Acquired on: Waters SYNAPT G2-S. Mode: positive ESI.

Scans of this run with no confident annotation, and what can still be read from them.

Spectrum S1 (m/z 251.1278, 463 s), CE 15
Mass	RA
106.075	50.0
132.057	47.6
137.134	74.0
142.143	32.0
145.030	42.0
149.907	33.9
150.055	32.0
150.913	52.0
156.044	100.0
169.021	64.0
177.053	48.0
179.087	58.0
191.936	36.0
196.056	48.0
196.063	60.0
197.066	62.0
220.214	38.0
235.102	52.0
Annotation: Tentative composition C14H19O4+. A better scan would help confirm this. Some main peaks are unassigned, so the spectrum may be mixed. The spectrum may be mixed.

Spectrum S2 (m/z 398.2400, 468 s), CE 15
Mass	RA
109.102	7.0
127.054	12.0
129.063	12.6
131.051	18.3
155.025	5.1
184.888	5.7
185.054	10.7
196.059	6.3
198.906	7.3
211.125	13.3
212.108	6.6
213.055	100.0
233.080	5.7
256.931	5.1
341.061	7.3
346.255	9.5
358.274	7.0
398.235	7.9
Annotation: [M+Na]+ of C21H33N3O3; best candidate, uncertain: CC(C)(C)C(=O)Nc1cc(NC(=O)C(C)(C)C)cc(NC(=O)C(C)(C)C)c1. This ion alone may not settle the call.
Assigned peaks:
  109.102 C8H13+
  127.054 C10H7+
  129.063 C3H10N2NaO2+
  131.051 C9H7O+
  212.108 C14H14NO+ (C7H19N2NaO2 lost)
  213.055 C13H9O3+ (C8H24N3Na lost)

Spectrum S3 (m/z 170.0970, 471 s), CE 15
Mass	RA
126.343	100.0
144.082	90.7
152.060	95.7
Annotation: Tentative composition C12H12N+. A better scan would help confirm this. Some main peaks are unassigned, so the spectrum may be mixed. The spectrum may be mixed.

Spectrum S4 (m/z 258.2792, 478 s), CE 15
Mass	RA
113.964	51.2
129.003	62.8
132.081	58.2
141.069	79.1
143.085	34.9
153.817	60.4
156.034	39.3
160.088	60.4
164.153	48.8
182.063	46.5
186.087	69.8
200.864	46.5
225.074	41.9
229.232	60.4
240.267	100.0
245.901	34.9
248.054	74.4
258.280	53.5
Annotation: Tentative composition C16H36NO+. Some main peaks are unassigned, so the spectrum may be mixed.

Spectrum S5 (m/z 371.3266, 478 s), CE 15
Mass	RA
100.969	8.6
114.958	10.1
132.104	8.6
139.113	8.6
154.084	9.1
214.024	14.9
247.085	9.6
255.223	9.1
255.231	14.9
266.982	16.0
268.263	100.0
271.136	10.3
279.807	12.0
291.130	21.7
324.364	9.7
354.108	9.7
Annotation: Tentative composition C21H43N2O3+.
Assigned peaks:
  139.113 C9H15O+
  255.231 C16H31O2+ (C5H12N2O lost)
  268.263 C17H34NO+ (C4H9NO2 lost)

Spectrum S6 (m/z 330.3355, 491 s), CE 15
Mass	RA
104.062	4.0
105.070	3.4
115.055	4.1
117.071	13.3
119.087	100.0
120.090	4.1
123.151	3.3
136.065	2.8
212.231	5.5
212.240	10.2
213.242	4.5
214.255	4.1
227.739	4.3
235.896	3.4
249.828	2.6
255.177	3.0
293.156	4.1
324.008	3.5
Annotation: Tentative composition C20H44NO2+. A better scan would help confirm this. The spectrum may be mixed.

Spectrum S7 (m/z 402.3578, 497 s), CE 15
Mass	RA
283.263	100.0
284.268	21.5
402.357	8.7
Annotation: Likely 2-hexadecanoyloxyethyl-bis(2-hydroxyethyl)-methylazanium, CCCCCCCCCCCCCCCC(=O)OCC[N+](C)(CCO)CCO or a close isomer (C23H48NO4, [M]+).
Assigned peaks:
  283.263 C18H35O2+ (C5H13NO2 lost)
  402.357 C23H48NO4+ (precursor)
Ranked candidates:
  2-hexadecanoyloxyethyl-bis(2-hydroxyethyl)-methylazanium, CCCCCCCCCCCCCCCC(=O)OCC[N+](C)(CCO)CCO as [M]+ (0.70)
  2-[2-[2-(methylamino)ethoxy]ethoxy]ethyl hexadecanoate, CCCCCCCCCCCCCCCC(=O)OCCOCCOCCNC as [M+H]+ (0.03)
  none of these (0.27)

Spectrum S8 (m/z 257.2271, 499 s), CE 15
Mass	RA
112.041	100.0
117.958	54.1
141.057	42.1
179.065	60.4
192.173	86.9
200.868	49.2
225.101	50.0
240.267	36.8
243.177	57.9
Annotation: Tentative composition C19H29+. A better scan would help confirm this. Some main peaks are unassigned, so the spectrum may be mixed.

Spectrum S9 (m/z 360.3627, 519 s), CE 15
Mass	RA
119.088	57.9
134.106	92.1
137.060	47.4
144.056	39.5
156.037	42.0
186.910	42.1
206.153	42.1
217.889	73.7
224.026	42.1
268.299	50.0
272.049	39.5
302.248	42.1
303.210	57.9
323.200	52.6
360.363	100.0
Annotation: Tentative composition C25H46N+. A better scan would help confirm this.

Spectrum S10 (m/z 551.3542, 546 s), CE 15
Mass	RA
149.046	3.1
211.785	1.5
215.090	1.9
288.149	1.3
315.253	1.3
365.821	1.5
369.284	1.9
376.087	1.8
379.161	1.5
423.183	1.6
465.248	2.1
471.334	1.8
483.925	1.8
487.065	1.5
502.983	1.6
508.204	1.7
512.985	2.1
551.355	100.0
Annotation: Ion formula C29H52NaO8+; adduct and structure open. A better scan would help confirm this.

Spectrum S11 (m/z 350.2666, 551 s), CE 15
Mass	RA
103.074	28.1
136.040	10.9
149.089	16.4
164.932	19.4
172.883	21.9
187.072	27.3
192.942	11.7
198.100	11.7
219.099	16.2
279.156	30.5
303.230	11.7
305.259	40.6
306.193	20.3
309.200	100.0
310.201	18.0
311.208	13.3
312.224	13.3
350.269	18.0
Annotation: Tentative composition C19H37NNaO3+. This ion alone may not settle the call. Some main peaks are unassigned, so the spectrum may be mixed.

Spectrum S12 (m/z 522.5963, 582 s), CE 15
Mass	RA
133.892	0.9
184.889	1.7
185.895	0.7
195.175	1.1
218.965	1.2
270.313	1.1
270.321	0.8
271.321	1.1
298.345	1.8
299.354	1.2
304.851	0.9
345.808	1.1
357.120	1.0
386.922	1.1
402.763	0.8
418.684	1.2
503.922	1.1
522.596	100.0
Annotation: Tentative composition C36H76N+.

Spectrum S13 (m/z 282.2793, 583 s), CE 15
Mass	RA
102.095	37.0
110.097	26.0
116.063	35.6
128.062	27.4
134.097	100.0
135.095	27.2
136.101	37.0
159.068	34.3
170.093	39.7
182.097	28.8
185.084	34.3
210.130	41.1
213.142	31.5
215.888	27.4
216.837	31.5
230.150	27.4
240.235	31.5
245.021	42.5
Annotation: Tentative composition C18H36NO+. Some main peaks are unassigned, so the spectrum may be mixed.

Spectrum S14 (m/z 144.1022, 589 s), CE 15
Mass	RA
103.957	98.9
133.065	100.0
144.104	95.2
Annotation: Tentative composition C7H14NO2+. A better scan would help confirm this. Some main peaks are unassigned, so the spectrum may be mixed.

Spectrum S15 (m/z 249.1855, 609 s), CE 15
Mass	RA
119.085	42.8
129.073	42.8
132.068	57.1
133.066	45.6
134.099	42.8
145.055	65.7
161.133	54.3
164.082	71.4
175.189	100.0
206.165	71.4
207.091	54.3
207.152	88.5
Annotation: Tentative composition C16H25O2+. A better scan would help confirm this. Some main peaks are unassigned, so the spectrum may be mixed.
